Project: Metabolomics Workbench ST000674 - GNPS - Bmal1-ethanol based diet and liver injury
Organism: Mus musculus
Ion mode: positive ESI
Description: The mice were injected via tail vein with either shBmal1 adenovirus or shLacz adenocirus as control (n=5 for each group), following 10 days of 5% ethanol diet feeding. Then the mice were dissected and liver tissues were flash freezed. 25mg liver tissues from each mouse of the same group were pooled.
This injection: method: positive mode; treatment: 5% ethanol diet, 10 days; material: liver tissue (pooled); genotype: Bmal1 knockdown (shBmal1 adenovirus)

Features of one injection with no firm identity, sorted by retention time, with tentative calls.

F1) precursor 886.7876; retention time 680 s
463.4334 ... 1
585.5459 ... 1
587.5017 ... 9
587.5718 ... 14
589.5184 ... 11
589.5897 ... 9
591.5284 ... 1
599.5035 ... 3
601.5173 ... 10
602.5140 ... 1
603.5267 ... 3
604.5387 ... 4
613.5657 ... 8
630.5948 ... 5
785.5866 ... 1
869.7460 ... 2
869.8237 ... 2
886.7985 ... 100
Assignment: The ion is C56H104NO6+. Likely class: Glycerolipids.
Annotated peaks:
- 585.5459 C36H73O5+
- 587.5017 C38H67O4+
- 589.5184 C38H69O4+
- 589.5897 C40H77O2+
- 599.5035 C39H67O4+
- 601.5173 C39H69O4+
- 602.5140 C38H68NO4+
- 630.5948 C42H78O3+•

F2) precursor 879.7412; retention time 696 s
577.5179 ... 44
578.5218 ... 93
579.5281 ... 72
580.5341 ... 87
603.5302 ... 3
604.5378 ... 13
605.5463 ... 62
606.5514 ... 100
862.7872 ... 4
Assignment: Tentative composition C55H100NaO6+. The call may need more than this one scan.

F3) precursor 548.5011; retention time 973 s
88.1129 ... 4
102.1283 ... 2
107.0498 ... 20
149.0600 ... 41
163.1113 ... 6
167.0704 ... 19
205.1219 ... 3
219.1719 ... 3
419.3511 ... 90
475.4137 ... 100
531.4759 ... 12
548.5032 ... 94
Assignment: [M+NH4]+ of C35H62O3; probably Irganox 1076, CCCCCCCCCCCCCCCCCCOC(=O)CCc1cc(C(C)(C)C)c(O)c(C(C)(C)C)c1 or a near isomer. Likely class: Fatty Acyls.
Chance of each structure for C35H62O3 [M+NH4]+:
- Irganox 1076, CCCCCCCCCCCCCCCCCCOC(=O)CCc1cc(C(C)(C)C)c(O)c(C(C)(C)C)c1 (0.39)
- octadecyl 3-(2,3-ditert-butyl-4-hydroxyphenyl)propanoate, CCCCCCCCCCCCCCCCCCOC(=O)CCc1ccc(O)c(C(C)(C)C)c1C(C)(C)C (0.03)
- something else (0.58)
Annotated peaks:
- 107.0498 C7H7O+
- 149.0600 C9H9O2+
- 163.1113 C11H15O+
- 167.0704 C9H11O3+
- 419.3511 C27H47O3+ loss of C8H19N
- 475.4137 C31H55O3+ loss of C4H11N
- 531.4759 C35H63O3+ loss of NH3
- 548.5032 precursor

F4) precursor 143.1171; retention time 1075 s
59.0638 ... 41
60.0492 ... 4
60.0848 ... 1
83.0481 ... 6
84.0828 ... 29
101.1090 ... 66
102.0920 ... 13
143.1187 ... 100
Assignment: Tentative composition C7H15N2O+. Another ion of the same compound would help confirm this.

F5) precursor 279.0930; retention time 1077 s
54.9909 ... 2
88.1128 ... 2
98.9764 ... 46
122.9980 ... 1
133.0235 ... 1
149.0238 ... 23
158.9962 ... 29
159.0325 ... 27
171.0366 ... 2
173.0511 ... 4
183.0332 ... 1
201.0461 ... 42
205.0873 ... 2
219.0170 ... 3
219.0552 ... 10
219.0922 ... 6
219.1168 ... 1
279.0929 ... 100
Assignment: The ion is C18H16OP+.

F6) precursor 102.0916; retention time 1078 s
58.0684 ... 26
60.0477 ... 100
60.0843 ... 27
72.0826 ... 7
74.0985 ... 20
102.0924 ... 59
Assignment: Tentative composition C5H12NO+.

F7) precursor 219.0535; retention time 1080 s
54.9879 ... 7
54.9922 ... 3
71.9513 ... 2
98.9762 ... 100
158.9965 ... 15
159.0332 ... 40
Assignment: Likely metal adduct ion.

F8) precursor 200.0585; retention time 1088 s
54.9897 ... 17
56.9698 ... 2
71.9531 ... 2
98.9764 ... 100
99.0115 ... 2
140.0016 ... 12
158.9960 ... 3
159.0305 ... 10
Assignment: Reads as calcium adduct ion (CaC7H14NO3+).

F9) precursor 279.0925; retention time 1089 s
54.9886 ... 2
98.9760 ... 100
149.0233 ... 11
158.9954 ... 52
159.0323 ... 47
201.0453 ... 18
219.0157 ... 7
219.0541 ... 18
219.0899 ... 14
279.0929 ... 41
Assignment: Likely metal adduct ion.

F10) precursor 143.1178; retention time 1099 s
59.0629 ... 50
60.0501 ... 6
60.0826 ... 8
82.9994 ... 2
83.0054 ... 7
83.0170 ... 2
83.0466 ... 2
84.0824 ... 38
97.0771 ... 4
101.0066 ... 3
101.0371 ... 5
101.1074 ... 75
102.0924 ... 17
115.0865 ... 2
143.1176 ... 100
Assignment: Tentative composition C7H15N2O+. Another ion of the same compound would help confirm this.

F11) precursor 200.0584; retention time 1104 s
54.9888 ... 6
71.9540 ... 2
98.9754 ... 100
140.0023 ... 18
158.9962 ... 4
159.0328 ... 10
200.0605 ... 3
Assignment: Reads as calcium adduct ion (CaC7H14NO3+).

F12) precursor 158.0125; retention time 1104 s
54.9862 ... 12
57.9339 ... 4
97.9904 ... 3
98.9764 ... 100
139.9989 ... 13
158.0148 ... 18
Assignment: Likely inorganic or metal-containing ion.

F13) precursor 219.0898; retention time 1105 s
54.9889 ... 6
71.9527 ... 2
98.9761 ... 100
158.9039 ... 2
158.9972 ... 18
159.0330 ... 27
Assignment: Likely metal adduct ion.

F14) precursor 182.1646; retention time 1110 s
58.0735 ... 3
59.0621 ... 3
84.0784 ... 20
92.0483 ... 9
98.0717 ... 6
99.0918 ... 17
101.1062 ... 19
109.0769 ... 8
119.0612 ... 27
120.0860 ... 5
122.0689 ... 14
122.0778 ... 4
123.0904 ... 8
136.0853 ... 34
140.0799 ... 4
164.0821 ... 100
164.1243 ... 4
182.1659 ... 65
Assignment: Tentative composition C10H20N3+. The call may need more than this one scan.
